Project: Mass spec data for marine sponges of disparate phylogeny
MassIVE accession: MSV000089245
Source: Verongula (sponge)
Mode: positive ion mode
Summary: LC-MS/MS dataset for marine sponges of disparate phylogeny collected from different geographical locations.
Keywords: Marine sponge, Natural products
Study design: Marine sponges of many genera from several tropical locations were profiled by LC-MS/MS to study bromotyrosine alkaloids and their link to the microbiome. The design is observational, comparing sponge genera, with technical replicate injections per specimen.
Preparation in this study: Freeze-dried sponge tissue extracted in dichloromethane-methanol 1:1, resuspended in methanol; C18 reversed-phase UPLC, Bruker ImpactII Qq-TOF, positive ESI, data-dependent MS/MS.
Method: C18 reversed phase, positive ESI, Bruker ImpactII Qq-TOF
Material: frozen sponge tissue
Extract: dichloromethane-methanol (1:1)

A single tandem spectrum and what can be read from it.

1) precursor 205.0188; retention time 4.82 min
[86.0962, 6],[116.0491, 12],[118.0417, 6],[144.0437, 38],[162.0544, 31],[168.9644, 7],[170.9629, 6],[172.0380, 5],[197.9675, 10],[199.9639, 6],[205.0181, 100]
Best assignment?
Reads as inorganic or metal-containing ion. A better scan would help confirm this.
